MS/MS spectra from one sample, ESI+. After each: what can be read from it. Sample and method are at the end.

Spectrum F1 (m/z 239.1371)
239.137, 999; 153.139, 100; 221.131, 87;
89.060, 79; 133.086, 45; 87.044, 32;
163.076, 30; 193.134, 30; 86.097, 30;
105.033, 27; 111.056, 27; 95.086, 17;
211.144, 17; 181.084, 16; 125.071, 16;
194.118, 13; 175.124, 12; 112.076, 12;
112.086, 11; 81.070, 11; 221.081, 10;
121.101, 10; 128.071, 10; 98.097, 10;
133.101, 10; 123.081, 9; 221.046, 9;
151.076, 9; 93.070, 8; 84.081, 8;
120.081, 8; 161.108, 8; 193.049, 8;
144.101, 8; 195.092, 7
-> By mass alone: 153.139 C9H17N2+, 128.071 C6H10NO2+, 112.076 C6H10NO+, 98.097 C6H12N+, 95.086 C7H11+, 89.060 C4H9O2+, 87.044 C4H7O2+, 86.097 C5H12N+, 84.081 C5H10N+, 81.070 C6H9+. Possible markers: 89.060 (polyethylene glycol unit), 86.097 (leucine or isoleucine immonium). No confident formula. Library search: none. Eluted at 122 s.

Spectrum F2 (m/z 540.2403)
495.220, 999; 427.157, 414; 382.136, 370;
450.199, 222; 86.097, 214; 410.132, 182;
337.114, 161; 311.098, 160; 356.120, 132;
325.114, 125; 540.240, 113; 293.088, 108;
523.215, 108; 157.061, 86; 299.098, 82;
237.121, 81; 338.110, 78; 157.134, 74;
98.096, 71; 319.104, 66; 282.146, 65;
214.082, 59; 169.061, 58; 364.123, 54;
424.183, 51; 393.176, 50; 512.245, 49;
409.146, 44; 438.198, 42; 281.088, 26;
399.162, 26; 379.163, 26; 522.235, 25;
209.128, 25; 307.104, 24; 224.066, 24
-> Mass differences fit NH3 to 523.215, CH3NO to 495.220. By mass alone: 169.061 C7H9N2O3+, 98.096 C6H12N+, 86.097 C5H12N+. Possible markers: 86.097 (leucine or isoleucine immonium). No confident formula. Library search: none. Eluted at 123 s.

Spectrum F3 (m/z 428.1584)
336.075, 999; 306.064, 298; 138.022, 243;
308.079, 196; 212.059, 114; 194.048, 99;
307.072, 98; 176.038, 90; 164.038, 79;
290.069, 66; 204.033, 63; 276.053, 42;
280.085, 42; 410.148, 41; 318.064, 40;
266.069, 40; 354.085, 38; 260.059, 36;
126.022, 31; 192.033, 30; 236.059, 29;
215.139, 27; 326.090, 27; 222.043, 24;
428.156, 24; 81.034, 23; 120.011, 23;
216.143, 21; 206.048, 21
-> Candidate ion formulas, none certain: C23H23N3NaO4+ (100% of fragment height). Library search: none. Eluted at 125 s.

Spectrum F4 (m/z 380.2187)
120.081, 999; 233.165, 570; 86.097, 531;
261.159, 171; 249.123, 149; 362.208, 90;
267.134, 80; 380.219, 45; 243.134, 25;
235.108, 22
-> Tentatively Leu-Phe-Thr, CC(C)CC(N)C(=O)NC(Cc1ccccc1)C(=O)NC(C(=O)O)C(C)O or a related isomer (C19H29N3O5, [M+H]+). Likely class: Polypeptides. Eluted at 125 s.
Peaks:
86.097: C5H12N+
120.081: C8H10N+
233.165: C14H21N2O+
249.123: C13H17N2O3+
261.159: C15H21N2O2+
267.134: C13H19N2O4+
362.208: C19H28N3O4+ (loss of H2O)
380.219: C19H30N3O5+ (precursor)
Chance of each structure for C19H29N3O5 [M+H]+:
Ile-Phe-Thr, CCC(C)C(N)C(=O)NC(Cc1ccccc1)C(=O)NC(C(=O)O)C(C)O 0.22
Leu-Phe-Thr, CC(C)CC(N)C(=O)NC(Cc1ccccc1)C(=O)NC(C(=O)O)C(C)O 0.19
none of these 0.59

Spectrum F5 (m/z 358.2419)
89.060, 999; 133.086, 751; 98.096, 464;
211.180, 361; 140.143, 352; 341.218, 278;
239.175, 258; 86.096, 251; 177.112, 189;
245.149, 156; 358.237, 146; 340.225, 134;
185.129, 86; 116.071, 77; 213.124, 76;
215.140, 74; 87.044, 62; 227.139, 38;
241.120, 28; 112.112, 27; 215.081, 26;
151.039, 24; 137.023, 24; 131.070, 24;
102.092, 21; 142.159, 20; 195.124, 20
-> Ion formula probably C15H36NO8+. This scan alone may not settle the call. Eluted at 125 s.
Peaks:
87.044: C4H7O2+
89.060: C4H9O2+
133.086: C6H13O3+
177.112: C8H17O4+
341.218: C15H33O8+ (loss of NH3)

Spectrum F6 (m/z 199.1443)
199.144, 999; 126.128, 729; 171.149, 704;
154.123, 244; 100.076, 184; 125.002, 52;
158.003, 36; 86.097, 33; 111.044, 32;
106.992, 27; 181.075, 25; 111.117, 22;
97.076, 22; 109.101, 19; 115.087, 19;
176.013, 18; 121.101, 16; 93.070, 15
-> Ion C10H19N2O2+, likely [M+H]+ of C10H18N2O2; structure open. Eluted at 126 s.
Peaks:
86.097: C5H12N+
100.076: C5H10NO+ (loss of C5H9NO)
111.044: C6H7O2+ (loss of C4H12N2)
126.128: C8H16N+ (loss of C2H3NO2)
154.123: C9H16NO+ (loss of CH3NO)
171.149: C9H19N2O+ (loss of CO)
199.144: C10H19N2O2+ (precursor)
Chance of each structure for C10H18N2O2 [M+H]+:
3,6-Diisopropylpiperazine-2,5-dione, CC(C)C1NC(=O)C(C(C)C)NC1=O 0.39
3-ethyl-3-methyl-6-propan-2-ylpiperazine-2,5-dione, CCC1(C)NC(=O)C(C(C)C)NC1=O 0.04
3-propan-2-yl-6-propylpiperazine-2,5-dione, CCCC1NC(=O)C(C(C)C)NC1=O 0.03
none of these 0.54

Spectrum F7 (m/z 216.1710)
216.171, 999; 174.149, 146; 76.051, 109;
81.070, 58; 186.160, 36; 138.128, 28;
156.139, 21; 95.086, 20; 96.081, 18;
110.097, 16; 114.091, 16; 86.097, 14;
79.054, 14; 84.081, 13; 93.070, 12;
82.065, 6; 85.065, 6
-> Ion C10H22N3O2+, likely [M+H]+ of C10H21N3O2; structure open. Eluted at 128 s.
Peaks:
79.054: C6H7+
81.070: C6H9+
82.065: C5H8N+
84.081: C5H10N+
86.097: C5H12N+
93.070: C7H9+
95.086: C7H11+
96.081: C6H10N+
110.097: C7H12N+
114.091: C6H12NO+
138.128: C9H16N+ (loss of CH6N2O2)
156.139: C9H18NO+ (loss of CH4N2O)
174.149: C9H20NO2+ (loss of CH2N2)
186.160: C9H20N3O+ (loss of CH2O)
216.171: C10H22N3O2+ (precursor)

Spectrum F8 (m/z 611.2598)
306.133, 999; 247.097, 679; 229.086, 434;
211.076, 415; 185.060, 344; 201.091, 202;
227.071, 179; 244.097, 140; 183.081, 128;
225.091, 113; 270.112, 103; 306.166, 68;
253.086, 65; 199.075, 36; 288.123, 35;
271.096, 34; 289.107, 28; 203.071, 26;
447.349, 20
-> Possibly a dimer of the ion at 306.133. Candidate ion formulas, none certain: C32H39N2O10+ (95% of fragment height). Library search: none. Eluted at 129 s.

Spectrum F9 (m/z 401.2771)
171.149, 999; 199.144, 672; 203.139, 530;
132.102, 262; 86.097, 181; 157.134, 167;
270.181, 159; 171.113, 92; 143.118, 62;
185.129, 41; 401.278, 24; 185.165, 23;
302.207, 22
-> Ion C19H37N4O5+, likely [M+H]+ of C19H36N4O5; structure open. This scan alone may not settle the call. Eluted at 130 s.
Peaks:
86.097: C5H12N+
132.102: C6H14NO2+
143.118: C7H15N2O+
157.134: C8H17N2O+
171.113: C8H15N2O2+
171.149: C9H19N2O+
185.129: C9H17N2O2+
199.144: C10H19N2O2+
203.139: C9H19N2O3+
270.181: C13H24N3O3+
401.278: C19H37N4O5+ (precursor)

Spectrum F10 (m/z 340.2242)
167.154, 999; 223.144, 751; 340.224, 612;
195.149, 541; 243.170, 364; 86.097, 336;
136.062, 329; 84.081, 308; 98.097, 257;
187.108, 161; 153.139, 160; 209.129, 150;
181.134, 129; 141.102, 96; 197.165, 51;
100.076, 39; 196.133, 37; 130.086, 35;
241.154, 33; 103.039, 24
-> Ion C17H30N3O4+, likely [M+H]+ of C17H29N3O4; structure open. Eluted at 130 s.
Peaks:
84.081: C5H10N+
86.097: C5H12N+
98.097: C6H12N+
141.102: C7H13N2O+
153.139: C9H17N2+
167.154: C10H19N2+
181.134: C10H17N2O+
187.108: C8H15N2O3+
195.149: C11H19N2O+
197.165: C11H21N2O+
209.129: C11H17N2O2+
223.144: C12H19N2O2+
243.170: C12H23N2O3+ (loss of C5H7NO)
340.224: C17H30N3O4+ (precursor)

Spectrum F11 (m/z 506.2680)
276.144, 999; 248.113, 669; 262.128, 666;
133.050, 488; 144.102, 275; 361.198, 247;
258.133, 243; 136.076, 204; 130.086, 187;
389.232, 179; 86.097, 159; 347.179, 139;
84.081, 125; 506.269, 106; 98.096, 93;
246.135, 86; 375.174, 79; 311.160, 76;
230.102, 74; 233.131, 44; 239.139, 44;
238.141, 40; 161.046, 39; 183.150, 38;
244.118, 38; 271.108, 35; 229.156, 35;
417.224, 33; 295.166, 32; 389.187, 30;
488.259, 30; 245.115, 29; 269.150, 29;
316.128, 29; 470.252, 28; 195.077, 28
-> By mass alone: 144.102 C7H14NO2+, 98.096 C6H12N+, 86.097 C5H12N+, 84.081 C5H10N+. Possible markers: 86.097 (leucine or isoleucine immonium). No confident formula. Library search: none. Eluted at 131 s.

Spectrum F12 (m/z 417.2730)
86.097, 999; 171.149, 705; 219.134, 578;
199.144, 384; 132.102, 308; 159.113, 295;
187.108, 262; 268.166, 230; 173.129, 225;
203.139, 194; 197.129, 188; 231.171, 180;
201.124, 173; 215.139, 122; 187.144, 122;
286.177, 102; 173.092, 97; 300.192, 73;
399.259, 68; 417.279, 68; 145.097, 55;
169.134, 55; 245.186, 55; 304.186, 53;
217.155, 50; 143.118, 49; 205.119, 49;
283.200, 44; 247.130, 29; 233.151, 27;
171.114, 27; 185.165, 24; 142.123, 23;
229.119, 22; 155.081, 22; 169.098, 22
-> Ion formula probably C19H37N4O6+. This scan alone may not settle the call. Eluted at 132 s.
Peaks:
86.097: C5H12N+
132.102: C6H14NO2+
143.118: C7H15N2O+
145.097: C6H13N2O2+
159.113: C7H15N2O2+
169.134: C9H17N2O+
171.149: C9H19N2O+
173.092: C7H13N2O3+
173.129: C8H17N2O2+
187.108: C8H15N2O3+
187.144: C9H19N2O2+
197.129: C10H17N2O2+
199.144: C10H19N2O2+
201.124: C9H17N2O3+
203.139: C9H19N2O3+
205.119: C8H17N2O4+
215.139: C10H19N2O3+
217.155: C10H21N2O3+
219.134: C9H19N2O4+
231.171: C11H23N2O3+
245.186: C12H25N2O3+
268.166: C13H22N3O3+
283.200: C15H27N2O3+
286.177: C13H24N3O4+
300.192: C14H26N3O4+
304.186: C13H26N3O5+
399.259: C19H35N4O5+ (loss of H2O)

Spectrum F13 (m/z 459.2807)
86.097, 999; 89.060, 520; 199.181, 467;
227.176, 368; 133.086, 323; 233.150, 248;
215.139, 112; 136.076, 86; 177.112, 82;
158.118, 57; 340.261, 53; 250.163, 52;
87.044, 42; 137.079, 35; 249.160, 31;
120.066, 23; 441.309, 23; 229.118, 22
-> Ion formula probably C21H39N4O7+. Eluted at 134 s.
Peaks:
86.097: C5H12N+
87.044: C4H7O2+
89.060: C4H9O2+
133.086: C6H13O3+
136.076: C8H10NO+
158.118: C8H16NO2+
177.112: C8H17O4+
199.181: C11H23N2O+
215.139: C10H19N2O3+
227.176: C12H23N2O2+
233.150: C10H21N2O4+
Chance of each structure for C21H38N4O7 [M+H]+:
CCC(C)C(N)C(=O)NC(CC(C)C)C(=O)NC(CC(=O)O)C(=O)NC(C(=O)O)C(C)C 0.35
none of these 0.65

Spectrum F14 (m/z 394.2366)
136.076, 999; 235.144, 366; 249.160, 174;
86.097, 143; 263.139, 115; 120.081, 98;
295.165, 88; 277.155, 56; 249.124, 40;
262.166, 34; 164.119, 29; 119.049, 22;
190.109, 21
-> Tentatively Tyr-Leu-Val, CC(C)CC(NC(=O)C(N)Cc1ccc(O)cc1)C(=O)NC(C(=O)O)C(C)C or a related isomer (C20H31N3O5, [M+H]+). Likely class: Carboxylic acids and derivatives. Eluted at 135 s.
Peaks:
86.097: C5H12N+
120.081: C8H10N+
136.076: C8H10NO+
235.144: C13H19N2O2+
249.124: C13H17N2O3+
249.160: C14H21N2O2+
263.139: C14H19N2O3+
277.155: C15H21N2O3+
295.165: C15H23N2O4+ (loss of C5H9NO)
Chance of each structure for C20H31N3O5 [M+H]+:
Tyr-Leu-Val, CC(C)CC(NC(=O)C(N)Cc1ccc(O)cc1)C(=O)NC(C(=O)O)C(C)C 0.35
Tyr-Ile-Val, CCC(C)C(NC(=O)C(N)Cc1ccc(O)cc1)C(=O)NC(C(=O)O)C(C)C 0.05
Tyr-Val-Leu, CC(C)CC(NC(=O)C(NC(=O)C(N)Cc1ccc(O)cc1)C(C)C)C(=O)O 0.04
none of these 0.56

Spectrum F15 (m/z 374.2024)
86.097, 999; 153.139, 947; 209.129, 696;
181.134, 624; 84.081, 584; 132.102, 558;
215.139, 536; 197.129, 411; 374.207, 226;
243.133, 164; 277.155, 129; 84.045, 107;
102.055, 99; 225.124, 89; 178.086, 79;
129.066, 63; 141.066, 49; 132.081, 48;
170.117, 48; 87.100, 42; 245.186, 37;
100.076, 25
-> By mass alone: 153.139 C9H17N2+, 129.066 C5H9N2O2+, 102.055 C4H8NO2+, 86.097 C5H12N+, 84.081 C5H10N+, 84.045 C4H6NO+. Possible markers: 86.097 (leucine or isoleucine immonium), 84.081 (lysine or pipecolate immonium). No confident formula. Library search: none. Eluted at 136 s.

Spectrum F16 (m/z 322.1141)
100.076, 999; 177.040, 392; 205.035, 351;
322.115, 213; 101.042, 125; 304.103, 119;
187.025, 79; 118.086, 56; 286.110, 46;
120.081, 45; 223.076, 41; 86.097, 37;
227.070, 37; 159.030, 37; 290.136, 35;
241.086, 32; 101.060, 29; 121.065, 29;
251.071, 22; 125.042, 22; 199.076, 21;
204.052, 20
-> Ion formula probably C13H24NO4S2+. Eluted at 137 s.
Peaks:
100.076: C5H10NO+
101.042: C5H9S+
118.086: C5H12NO2+
120.081: C8H10N+
177.040: C7H13OS2+
187.025: C8H11OS2+
205.035: C8H13O2S2+
286.110: C13H20NO4S+ (loss of H4S)
304.103: C13H22NO3S2+ (loss of H2O)
322.115: C13H24NO4S2+ (precursor)

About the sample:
Organism or sample type: Amycolatopsis
Mass spectrometer: Q-Exactive
Preparation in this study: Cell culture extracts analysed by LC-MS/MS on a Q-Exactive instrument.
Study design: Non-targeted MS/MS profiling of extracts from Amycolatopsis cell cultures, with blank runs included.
This injection: material: cell culture extract; method: Q-Exactive LC-MS/MS
Title: Amycolatopsis Extracts
Tags: Amycolatopsis, LC-MS/MS, extracts
